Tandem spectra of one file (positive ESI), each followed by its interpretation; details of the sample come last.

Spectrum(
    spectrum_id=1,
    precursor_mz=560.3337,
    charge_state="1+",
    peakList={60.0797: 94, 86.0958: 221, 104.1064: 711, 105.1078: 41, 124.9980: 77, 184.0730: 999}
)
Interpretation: Best ion formula, uncertain: C26H52NNaO8P+. Another ion of the same compound would help confirm this. RT = 2.6 min

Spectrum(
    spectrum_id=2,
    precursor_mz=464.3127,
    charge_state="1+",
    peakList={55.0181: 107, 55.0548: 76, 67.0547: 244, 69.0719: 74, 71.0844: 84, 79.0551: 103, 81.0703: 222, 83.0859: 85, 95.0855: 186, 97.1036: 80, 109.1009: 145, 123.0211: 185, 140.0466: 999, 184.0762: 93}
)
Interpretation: Tentative formulas, best first: C23H47NO6P+, score 0.51. Top candidate: [M+H]+ of C23H46NO6P. Under C23H47NO6P+: main product ions: 140.0466 C3H11NO3P+, 95.0855 C7H11+, 81.0703 C6H9+, 67.0547 C5H7+. RT = 2.7 min

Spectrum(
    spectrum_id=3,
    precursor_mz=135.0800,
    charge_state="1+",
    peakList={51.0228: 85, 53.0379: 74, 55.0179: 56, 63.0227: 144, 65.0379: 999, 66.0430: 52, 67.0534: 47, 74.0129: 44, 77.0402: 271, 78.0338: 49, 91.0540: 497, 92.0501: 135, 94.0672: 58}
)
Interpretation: Main product ions: 91.0540 C7H7+, 65.0379 C5H5+, 63.0227 C5H3+, 55.0179 C3H3O+, 53.0379 C4H5+, 51.0228 C4H3+. Best ion formula, uncertain: C9H11O+. RT = 2.8 min

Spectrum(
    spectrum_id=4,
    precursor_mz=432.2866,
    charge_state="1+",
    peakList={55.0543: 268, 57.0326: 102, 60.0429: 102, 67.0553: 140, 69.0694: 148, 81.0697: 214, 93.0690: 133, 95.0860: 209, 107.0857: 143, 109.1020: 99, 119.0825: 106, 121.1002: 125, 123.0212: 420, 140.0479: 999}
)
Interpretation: Low-mass fragments fit 95.0860 C7H11+, 81.0697 C6H9+, 55.0543 C4H7+. Tentative formulas, best first: C21H42N3O4S+, score 0.10. RT = 2.9 min

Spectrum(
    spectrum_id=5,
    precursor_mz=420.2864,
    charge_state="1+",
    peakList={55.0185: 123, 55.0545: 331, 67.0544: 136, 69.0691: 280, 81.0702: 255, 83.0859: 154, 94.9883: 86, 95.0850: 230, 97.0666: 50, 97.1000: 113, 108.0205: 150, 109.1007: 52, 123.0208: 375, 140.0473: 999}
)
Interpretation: Low-mass fragments fit 81.0702 C6H9+, 69.0691 C5H9+, 55.0545 C4H7+. Tentative formulas, best first: C21H43NO5P+, score 0.17. RT = 2.9 min

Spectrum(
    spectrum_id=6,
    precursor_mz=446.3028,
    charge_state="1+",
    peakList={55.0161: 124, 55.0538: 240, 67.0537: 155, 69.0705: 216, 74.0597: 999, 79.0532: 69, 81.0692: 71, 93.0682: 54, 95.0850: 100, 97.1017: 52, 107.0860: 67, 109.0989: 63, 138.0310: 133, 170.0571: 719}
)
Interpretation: Low-mass fragments fit 74.0597 C3H8NO+, 69.0705 C5H9+, 55.0538 C4H7+. RT = 3.0 min

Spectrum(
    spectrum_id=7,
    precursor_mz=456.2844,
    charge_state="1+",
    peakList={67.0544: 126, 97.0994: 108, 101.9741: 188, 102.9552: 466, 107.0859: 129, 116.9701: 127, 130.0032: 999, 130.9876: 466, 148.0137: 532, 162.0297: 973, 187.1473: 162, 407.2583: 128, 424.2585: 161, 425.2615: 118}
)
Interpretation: Mass differences fit CH4O to 424.2585. Low-mass fragments fit 107.0859 C8H11+, 67.0544 C5H7+. RT = 3.0 min

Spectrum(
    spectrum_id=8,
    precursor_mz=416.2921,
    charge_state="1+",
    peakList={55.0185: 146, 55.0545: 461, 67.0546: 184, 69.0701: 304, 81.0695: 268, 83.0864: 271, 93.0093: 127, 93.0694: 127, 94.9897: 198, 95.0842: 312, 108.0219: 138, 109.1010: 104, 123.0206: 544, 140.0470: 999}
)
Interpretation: Low-mass fragments fit 83.0864 C6H11+, 69.0701 C5H9+, 55.0545 C4H7+. Tentative formulas, best first: C22H43NO4P+, score 0.14. RT = 3.2 min

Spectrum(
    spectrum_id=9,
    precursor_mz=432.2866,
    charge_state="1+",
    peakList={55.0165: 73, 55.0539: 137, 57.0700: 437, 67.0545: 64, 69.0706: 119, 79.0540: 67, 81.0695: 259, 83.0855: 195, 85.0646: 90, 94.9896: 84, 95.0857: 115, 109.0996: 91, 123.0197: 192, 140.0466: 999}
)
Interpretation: Low-mass fragments fit 83.0855 C6H11+, 57.0700 C4H9+, 55.0539 C4H7+. Tentative formulas, best first: C22H43NO5P+, score 0.19. RT = 3.4 min

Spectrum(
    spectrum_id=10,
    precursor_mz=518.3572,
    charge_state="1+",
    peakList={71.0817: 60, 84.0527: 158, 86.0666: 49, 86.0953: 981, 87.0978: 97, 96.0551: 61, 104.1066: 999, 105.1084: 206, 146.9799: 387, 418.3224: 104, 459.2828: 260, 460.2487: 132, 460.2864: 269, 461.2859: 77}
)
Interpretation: Mass differences fit C3H9N to 459.2828. Fragments: 459.2828 C22H45NaO6P+, 104.1066 C5H14NO+, 86.0953 C5H12N+. A weak lead: LPC O-17:0, C25H54NO6P, [M+Na]+. RT = 4.0 min

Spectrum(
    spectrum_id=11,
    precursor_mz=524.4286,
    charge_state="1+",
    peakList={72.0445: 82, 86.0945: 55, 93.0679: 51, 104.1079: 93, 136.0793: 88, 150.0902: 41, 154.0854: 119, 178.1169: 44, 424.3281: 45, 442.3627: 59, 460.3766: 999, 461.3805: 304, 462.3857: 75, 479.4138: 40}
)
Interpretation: Best ion formula, uncertain: C31H58NO5+. This spectrum alone may not be enough to confirm it. RT = 4.1 min

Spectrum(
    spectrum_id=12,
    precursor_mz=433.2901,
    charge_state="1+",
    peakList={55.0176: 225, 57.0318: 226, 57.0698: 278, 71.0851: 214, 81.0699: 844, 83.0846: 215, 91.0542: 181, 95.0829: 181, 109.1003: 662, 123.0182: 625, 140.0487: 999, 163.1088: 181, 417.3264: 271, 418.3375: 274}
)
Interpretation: Low-mass fragments fit 81.0699 C6H9+, 57.0698 C4H9+, 55.0176 C3H3O+. RT = 4.1 min

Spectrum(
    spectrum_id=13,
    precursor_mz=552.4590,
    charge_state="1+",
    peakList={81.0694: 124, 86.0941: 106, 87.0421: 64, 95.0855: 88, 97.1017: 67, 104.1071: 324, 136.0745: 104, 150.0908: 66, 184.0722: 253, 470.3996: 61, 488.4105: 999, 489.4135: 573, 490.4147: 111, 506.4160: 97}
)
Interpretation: Fragment formulas: 488.4105 C31H54NO3+, 104.1071 C5H14NO+, 81.0694 C6H9+. Best ion formula, uncertain: C33H62NO5+. RT = 4.4 min

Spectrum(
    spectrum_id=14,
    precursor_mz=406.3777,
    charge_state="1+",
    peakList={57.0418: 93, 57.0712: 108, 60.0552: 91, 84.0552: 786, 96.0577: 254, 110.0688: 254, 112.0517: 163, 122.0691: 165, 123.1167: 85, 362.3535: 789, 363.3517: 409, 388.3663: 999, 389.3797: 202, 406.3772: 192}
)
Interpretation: Mass differences fit H2O to 388.3663. Fragments: 388.3663 C25H46N3+, 362.3535 C23H44N3+, 123.1167 C9H15+, 112.0517 C4H6N3O+, 84.0552 C3H6N3+, 57.0712 C4H9+. Best ion formula, uncertain: C25H48N3O+. RT = 4.5 min

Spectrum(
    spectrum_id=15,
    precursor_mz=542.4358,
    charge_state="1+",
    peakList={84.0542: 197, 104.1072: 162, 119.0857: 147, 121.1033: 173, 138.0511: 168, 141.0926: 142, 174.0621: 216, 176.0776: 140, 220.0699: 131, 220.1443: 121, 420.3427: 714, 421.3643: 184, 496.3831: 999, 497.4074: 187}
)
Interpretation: Low-mass fragments fit 119.0857 C9H11+, 104.1072 C5H14NO+, 84.0542 C3H6N3+. RT = 4.5 min

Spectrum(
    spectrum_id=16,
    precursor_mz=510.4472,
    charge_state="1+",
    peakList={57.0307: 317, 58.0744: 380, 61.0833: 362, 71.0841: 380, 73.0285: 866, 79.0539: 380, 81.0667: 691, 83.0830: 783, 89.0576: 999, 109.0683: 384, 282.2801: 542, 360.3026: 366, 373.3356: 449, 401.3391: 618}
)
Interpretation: Low-mass fragments fit 73.0285 C3H5O2+, 71.0841 C5H11+. RT = 4.5 min

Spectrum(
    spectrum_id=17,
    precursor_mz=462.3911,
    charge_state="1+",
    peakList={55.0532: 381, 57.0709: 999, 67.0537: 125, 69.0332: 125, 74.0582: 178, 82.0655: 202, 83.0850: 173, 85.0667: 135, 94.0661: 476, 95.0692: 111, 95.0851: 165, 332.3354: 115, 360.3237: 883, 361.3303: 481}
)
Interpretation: Tentative formulas, best first: C29H52NO3+, score 0.70. Top candidate: [M+H]+ of C29H51NO3. Under C29H52NO3+: fragments: 360.3237 C24H42NO+, 94.0661 C6H8N+, 57.0709 C4H9+. RT = 4.6 min

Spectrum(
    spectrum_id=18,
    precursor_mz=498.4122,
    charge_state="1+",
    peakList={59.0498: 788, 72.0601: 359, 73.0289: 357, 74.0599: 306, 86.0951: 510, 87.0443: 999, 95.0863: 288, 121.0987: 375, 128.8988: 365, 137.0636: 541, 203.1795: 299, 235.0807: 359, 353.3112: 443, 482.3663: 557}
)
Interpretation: Low-mass fragments fit 87.0443 C4H7O2+, 86.0951 C5H12N+, 59.0498 C3H7O+. RT = 4.6 min

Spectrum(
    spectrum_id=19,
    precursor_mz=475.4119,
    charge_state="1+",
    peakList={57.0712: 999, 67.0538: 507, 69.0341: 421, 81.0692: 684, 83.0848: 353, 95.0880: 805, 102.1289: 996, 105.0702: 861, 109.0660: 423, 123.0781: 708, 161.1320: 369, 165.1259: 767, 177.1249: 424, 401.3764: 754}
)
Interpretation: Low-mass fragments fit 105.0702 C8H9+, 102.1289 C6H16N+, 57.0712 C4H9+. RT = 4.8 min

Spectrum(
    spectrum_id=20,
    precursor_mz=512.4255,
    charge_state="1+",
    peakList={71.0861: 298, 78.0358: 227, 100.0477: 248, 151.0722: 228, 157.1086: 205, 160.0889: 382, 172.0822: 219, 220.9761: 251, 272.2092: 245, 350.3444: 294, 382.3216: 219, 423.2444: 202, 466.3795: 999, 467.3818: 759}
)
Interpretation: Low-mass fragments fit 71.0861 C5H11+. RT = 4.8 min

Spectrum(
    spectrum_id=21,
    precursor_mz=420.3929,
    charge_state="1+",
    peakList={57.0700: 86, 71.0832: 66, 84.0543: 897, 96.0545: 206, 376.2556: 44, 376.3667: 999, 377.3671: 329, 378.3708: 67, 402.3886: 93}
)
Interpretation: Low-mass fragments fit 84.0543 C3H6N3+, 57.0700 C4H9+. Tentative formulas, best first: C26H50N3O+, score 0.44. RT = 4.8 min

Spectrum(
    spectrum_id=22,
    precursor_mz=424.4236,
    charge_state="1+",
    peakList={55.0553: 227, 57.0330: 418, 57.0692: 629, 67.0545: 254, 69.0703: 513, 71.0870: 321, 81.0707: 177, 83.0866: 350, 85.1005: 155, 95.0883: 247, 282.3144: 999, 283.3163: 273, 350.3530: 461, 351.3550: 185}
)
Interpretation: Low-mass fragments fit 69.0703 C5H9+, 57.0692 C4H9+, 57.0330 C3H5O+. Tentative formulas, best first: C26H54N3O+, score 0.18. RT = 5.2 min

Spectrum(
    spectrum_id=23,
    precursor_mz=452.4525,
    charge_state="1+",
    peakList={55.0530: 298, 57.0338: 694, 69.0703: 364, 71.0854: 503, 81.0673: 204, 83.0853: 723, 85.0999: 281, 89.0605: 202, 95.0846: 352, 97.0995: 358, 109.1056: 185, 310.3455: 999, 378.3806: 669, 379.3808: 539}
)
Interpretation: Low-mass fragments fit 83.0853 C6H11+, 71.0854 C5H11+, 57.0338 C3H5O+. RT = 5.6 min

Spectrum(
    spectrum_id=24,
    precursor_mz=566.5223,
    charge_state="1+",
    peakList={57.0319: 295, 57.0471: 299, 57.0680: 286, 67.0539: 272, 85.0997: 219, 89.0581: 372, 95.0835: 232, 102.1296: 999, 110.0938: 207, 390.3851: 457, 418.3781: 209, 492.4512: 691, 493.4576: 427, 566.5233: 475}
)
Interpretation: Low-mass fragments fit 85.0997 C6H13+. RT = 6.0 min

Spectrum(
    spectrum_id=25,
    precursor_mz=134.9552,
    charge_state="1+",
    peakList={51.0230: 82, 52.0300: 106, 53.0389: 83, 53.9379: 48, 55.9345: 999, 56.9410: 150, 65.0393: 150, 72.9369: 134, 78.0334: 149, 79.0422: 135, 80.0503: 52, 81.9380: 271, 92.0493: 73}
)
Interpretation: Likely iron adduct ion: FeC2H7OS+. RT = 6.9 min

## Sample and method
Source given for the study: Marine sponges, algae and tunicates
Preparation in this study: Ethanol extracts partitioned with n-BuOH, analysed by UPLC-QTOF-MS/MS (Agilent 6545); pure compounds run as authentic standards.
Study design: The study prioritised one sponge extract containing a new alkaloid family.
Sample: method: UPLC-QTOF MS/MS, Agilent 6545; extract: n-BuOH partition of EtOH extract; material: marine sponge n-BuOH extract
Study: Marine Specimens Lab
